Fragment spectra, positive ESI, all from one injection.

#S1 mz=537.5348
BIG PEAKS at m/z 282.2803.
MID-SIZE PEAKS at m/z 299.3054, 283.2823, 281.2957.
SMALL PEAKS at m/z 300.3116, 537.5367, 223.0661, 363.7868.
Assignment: Tentatively N-[2-(hexadecanoylamino)ethyl]hexadecanamide, CCCCCCCCCCCCCCCC(=O)NCCNC(=O)CCCCCCCCCCCCCCC or a related isomer (C34H68N2O2, [M+H]+). Class: Fatty Acyls. Retention 683 s.
Annotated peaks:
- m/z 281.2957 C18H37N2+
- m/z 282.2803 C18H36NO+
- m/z 299.3054 C18H39N2O+
- m/z 537.5367 C34H69N2O2+ precursor
Ranked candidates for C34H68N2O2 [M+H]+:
- N-[2-(hexadecanoylamino)ethyl]hexadecanamide, CCCCCCCCCCCCCCCC(=O)NCCNC(=O)CCCCCCCCCCCCCCC 0.68
- none of these 0.32

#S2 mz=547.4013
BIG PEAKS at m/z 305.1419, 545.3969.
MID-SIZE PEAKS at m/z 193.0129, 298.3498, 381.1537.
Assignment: Ion formula C33H55O6+; adduct and structure open. This scan alone may not settle the call. Much of the strong signal is not assigned to this ion. Retention 646 s.

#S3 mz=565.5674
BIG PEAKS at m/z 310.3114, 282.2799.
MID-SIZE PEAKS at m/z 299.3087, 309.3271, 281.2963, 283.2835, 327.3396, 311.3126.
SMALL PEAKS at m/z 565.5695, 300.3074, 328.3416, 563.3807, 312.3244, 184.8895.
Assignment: Likely N-[2-(hexadecanoylamino)ethyl]octadecanamide, CCCCCCCCCCCCCCCCCC(=O)NCCNC(=O)CCCCCCCCCCCCCCC or a close isomer (C36H72N2O2, [M+H]+). Class: Fatty Acyls. Retention 614 s.
Annotated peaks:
- m/z 281.2963 C18H37N2+
- m/z 282.2799 C18H36NO+
- m/z 309.3271 C20H41N2+
- m/z 310.3114 C20H40NO+
- m/z 327.3396 C20H43N2O+
- m/z 565.5695 C36H73N2O2+ precursor
Ranked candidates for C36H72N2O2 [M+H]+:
- N-[2-(hexadecanoylamino)ethyl]octadecanamide, CCCCCCCCCCCCCCCCCC(=O)NCCNC(=O)CCCCCCCCCCCCCCC 0.73
- none of these 0.27

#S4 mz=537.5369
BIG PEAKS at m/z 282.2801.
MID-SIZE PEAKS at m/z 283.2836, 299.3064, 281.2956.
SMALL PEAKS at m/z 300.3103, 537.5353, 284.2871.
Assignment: Tentatively N-[2-(hexadecanoylamino)ethyl]hexadecanamide, CCCCCCCCCCCCCCCC(=O)NCCNC(=O)CCCCCCCCCCCCCCC or a related isomer (C34H68N2O2, [M+H]+). Class: Fatty Acyls. Retention 684 s.
Annotated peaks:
- m/z 281.2956 C18H37N2+
- m/z 282.2801 C18H36NO+
- m/z 299.3064 C18H39N2O+
- m/z 537.5353 C34H69N2O2+ precursor
Ranked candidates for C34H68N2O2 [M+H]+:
- N-[2-(hexadecanoylamino)ethyl]hexadecanamide, CCCCCCCCCCCCCCCC(=O)NCCNC(=O)CCCCCCCCCCCCCCC 0.68
- none of these 0.32

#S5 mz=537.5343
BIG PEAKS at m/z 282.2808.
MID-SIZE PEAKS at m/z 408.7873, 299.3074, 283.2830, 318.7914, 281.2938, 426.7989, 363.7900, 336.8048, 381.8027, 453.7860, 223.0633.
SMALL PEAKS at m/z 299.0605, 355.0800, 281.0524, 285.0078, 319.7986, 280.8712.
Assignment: Tentatively N-[2-(hexadecanoylamino)ethyl]hexadecanamide, CCCCCCCCCCCCCCCC(=O)NCCNC(=O)CCCCCCCCCCCCCCC or a related isomer (C34H68N2O2, [M+H]+). Retention 639 s.

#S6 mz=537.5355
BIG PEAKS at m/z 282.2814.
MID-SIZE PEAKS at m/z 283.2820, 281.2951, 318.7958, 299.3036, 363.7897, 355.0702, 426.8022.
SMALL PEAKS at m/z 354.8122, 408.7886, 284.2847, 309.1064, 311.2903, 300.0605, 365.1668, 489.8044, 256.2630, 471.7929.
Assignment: Tentatively N-[2-(hexadecanoylamino)ethyl]hexadecanamide, CCCCCCCCCCCCCCCC(=O)NCCNC(=O)CCCCCCCCCCCCCCC or a related isomer (C34H68N2O2, [M+H]+). Class: Fatty Acyls. Retention 606 s.
Annotated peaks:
- m/z 256.2630 C16H34NO+
- m/z 281.2951 C18H37N2+
- m/z 282.2814 C18H36NO+
Ranked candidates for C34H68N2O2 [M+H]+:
- N-[2-(hexadecanoylamino)ethyl]hexadecanamide, CCCCCCCCCCCCCCCC(=O)NCCNC(=O)CCCCCCCCCCCCCCC 0.63
- none of these 0.37

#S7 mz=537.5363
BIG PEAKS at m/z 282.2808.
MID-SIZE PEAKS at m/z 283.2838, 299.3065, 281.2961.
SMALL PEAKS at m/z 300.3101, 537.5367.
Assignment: Tentatively N-[2-(hexadecanoylamino)ethyl]hexadecanamide, CCCCCCCCCCCCCCCC(=O)NCCNC(=O)CCCCCCCCCCCCCCC or a related isomer (C34H68N2O2, [M+H]+). Class: Fatty Acyls. Retention 686 s.
Annotated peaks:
- m/z 281.2961 C18H37N2+
- m/z 282.2808 C18H36NO+
- m/z 299.3065 C18H39N2O+
- m/z 537.5367 C34H69N2O2+ precursor
Ranked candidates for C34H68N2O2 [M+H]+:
- N-[2-(hexadecanoylamino)ethyl]hexadecanamide, CCCCCCCCCCCCCCCC(=O)NCCNC(=O)CCCCCCCCCCCCCCC 0.68
- none of these 0.32

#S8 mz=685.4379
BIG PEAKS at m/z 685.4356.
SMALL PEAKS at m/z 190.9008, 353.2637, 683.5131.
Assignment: Ion formula C42H63NaO4P+; adduct and structure open. This ion alone may not settle the call. Retention 670 s.

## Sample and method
Organism or sample type: Acinonyx jubatus
MS platform: maXis
Method: C18 UHPLC, maXis Q-TOF, positive mode
Treatment: beef-only diet
Material: feces
Extract: 50% methanol
Study: SEED - Cheetah diet / livers necrosis study - Ion Identity Networking
Tags: cheetah, liver, diet, food, fecal
Repository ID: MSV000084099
